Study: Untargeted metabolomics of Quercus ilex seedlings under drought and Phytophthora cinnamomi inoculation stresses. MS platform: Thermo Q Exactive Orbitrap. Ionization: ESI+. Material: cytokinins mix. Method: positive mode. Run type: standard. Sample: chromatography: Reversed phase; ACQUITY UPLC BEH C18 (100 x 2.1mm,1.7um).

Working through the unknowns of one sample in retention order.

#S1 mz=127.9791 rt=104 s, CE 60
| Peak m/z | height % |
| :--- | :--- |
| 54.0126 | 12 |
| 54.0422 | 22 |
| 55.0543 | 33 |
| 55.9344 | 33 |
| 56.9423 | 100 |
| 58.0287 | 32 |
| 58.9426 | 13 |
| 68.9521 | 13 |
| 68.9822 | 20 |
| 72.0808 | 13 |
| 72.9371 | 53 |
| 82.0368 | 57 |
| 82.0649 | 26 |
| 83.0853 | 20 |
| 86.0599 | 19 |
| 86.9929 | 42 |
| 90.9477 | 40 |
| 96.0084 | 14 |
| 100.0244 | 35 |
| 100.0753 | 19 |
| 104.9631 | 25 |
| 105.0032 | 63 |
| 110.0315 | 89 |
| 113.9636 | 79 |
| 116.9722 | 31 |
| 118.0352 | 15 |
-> No formula scored well. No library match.

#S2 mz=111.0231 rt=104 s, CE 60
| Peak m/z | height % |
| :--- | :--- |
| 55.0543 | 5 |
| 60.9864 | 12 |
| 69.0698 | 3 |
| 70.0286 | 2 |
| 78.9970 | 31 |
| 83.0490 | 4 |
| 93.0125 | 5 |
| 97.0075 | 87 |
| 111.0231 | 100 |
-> Best ion formula, uncertain: C9H3+. Possibly formed in the source.

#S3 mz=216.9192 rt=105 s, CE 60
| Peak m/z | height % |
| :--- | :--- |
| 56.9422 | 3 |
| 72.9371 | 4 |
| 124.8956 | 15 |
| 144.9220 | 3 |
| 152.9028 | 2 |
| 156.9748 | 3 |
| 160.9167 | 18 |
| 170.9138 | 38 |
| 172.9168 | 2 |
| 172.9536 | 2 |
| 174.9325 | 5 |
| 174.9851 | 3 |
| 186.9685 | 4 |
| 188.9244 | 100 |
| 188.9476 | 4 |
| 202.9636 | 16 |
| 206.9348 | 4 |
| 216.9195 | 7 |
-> Likely inorganic or metal-containing ion. (p = 0.80) The spectrum may be mixed.

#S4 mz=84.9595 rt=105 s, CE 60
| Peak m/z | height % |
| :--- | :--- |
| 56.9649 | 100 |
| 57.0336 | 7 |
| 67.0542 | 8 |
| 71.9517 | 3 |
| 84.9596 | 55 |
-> Likely inorganic or metal-containing ion. (p = 0.80)

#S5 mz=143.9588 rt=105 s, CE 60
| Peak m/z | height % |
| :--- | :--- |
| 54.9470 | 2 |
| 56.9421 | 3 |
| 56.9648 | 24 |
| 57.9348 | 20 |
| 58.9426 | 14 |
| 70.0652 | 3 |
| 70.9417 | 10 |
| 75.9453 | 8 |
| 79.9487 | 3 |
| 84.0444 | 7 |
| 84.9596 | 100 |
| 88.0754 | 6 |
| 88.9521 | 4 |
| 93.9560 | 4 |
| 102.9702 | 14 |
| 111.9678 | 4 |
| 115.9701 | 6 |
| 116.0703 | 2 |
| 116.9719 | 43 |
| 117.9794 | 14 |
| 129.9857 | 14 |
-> Likely inorganic or metal-containing ion. (p = 0.80)

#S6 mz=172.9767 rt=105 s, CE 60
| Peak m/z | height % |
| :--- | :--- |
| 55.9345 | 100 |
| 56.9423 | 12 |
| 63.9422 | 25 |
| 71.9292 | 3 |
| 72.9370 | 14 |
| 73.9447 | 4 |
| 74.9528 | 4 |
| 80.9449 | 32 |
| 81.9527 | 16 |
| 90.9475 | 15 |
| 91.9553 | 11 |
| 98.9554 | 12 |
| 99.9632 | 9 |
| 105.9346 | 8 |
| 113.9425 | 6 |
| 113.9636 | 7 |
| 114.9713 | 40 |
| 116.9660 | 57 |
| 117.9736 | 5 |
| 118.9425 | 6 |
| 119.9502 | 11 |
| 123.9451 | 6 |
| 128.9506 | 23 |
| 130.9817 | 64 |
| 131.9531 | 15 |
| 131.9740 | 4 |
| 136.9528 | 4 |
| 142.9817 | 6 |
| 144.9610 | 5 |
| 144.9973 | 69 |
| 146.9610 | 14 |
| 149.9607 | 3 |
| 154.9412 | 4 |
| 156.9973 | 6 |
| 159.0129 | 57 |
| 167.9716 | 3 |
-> Likely inorganic or metal-containing ion. (p = 0.80)

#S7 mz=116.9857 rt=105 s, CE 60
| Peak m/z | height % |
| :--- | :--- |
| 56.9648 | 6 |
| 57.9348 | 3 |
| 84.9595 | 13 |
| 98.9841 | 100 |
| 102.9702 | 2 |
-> Likely inorganic or metal-containing ion. (p = 0.80)

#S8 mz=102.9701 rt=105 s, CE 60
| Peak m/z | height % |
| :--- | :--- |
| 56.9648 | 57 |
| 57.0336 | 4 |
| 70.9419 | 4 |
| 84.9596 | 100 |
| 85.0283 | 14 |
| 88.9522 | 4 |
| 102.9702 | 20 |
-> Likely inorganic or metal-containing ion. This scan alone may not settle the call. (p = 0.78)

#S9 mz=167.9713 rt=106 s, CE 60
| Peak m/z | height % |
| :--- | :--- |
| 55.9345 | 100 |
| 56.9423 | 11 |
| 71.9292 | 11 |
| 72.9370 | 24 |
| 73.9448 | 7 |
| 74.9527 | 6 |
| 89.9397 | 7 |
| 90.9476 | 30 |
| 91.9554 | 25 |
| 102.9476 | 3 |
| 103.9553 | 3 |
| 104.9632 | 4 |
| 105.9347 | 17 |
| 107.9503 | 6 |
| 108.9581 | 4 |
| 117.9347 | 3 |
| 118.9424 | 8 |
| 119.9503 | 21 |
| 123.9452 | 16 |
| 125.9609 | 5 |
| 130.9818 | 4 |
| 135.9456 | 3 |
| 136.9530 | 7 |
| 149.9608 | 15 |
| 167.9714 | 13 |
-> Likely inorganic or metal-containing ion. (p = 0.80)

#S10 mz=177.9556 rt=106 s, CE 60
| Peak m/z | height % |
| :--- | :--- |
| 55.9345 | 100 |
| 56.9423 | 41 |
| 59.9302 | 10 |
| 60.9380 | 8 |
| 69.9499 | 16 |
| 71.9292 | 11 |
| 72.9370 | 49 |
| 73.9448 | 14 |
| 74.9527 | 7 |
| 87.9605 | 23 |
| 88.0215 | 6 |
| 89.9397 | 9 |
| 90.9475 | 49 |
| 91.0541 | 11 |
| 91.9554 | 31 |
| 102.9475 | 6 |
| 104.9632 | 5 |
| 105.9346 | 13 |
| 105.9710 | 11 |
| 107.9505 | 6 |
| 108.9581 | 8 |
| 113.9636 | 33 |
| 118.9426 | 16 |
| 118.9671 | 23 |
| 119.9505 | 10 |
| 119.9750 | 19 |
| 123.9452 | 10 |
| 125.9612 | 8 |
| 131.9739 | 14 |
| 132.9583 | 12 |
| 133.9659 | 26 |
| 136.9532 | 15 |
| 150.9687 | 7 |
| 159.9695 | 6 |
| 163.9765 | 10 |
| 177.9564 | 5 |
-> Likely inorganic or metal-containing ion. (p = 0.80) The spectrum may be mixed.

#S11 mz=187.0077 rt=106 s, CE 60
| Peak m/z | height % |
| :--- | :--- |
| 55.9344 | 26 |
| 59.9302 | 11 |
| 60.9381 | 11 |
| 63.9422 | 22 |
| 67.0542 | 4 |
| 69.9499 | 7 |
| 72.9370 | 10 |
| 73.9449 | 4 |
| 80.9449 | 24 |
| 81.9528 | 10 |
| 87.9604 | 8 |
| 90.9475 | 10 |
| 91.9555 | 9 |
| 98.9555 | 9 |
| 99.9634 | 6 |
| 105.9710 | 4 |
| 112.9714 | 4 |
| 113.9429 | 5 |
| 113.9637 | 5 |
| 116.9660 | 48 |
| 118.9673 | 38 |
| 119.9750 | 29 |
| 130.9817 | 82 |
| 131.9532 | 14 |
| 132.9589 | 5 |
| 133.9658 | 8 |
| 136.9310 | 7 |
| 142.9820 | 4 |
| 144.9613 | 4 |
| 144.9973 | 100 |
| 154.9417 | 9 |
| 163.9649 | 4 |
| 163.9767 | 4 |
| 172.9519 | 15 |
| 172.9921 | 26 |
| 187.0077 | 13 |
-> Likely inorganic or metal-containing ion. (p = 0.80) The spectrum may be mixed.

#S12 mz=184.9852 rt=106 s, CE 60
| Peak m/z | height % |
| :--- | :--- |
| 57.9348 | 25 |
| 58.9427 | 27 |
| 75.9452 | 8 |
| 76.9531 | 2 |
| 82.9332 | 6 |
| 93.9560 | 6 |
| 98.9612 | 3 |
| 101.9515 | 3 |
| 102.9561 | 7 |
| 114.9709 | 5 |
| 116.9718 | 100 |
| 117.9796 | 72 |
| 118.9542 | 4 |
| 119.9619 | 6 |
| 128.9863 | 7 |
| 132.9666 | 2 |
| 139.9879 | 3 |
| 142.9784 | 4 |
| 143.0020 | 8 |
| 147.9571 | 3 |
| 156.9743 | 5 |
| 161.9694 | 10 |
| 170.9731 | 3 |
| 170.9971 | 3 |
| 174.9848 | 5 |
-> Likely inorganic or metal-containing ion. (p = 0.65)

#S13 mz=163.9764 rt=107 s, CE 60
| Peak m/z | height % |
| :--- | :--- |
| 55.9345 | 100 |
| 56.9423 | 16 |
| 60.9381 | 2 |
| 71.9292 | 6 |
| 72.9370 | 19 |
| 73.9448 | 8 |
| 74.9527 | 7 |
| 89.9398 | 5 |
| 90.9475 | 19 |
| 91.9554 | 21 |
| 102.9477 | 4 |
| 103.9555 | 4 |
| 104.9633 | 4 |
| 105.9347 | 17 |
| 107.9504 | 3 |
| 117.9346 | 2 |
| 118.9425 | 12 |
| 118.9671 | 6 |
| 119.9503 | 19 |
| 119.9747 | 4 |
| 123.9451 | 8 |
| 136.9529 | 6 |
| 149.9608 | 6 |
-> Likely inorganic or metal-containing ion. (p = 0.80)

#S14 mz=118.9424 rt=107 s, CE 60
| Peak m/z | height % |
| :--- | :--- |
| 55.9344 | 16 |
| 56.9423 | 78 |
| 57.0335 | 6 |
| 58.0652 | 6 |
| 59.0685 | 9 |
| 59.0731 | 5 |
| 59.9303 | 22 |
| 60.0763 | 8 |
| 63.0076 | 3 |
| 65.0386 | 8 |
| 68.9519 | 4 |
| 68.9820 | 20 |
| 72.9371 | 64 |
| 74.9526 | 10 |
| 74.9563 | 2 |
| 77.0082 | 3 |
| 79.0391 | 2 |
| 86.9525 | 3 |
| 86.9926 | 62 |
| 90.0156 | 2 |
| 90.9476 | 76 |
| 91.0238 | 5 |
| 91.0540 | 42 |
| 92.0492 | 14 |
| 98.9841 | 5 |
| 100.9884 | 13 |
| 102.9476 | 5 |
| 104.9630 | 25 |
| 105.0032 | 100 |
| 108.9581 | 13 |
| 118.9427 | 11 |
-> Likely inorganic or metal-containing ion. (p = 0.80) The spectrum may be mixed.

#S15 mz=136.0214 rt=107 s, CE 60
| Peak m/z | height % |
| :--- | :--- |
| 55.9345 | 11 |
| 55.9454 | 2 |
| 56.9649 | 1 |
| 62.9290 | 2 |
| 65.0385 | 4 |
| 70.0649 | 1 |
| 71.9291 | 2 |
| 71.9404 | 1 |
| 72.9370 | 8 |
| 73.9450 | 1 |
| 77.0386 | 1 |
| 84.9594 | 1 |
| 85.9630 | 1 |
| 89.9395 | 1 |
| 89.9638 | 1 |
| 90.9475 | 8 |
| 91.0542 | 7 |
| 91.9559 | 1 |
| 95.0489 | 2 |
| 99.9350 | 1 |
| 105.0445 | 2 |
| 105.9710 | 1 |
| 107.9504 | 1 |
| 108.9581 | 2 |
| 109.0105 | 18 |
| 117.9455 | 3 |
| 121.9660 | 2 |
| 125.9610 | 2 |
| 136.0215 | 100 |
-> Composition C7H6NS+; not identified further. The spectrum may be mixed.

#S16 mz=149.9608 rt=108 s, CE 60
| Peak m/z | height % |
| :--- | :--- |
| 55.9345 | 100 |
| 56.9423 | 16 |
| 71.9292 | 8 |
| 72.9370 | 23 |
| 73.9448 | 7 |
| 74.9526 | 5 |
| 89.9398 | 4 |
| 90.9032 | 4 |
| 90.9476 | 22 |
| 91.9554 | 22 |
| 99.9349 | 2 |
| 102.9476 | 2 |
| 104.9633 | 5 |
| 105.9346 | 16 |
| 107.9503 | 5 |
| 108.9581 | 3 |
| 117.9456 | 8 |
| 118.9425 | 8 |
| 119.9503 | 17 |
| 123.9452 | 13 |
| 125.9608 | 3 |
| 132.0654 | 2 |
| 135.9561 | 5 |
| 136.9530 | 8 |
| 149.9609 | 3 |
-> Likely inorganic or metal-containing ion. (p = 0.80)
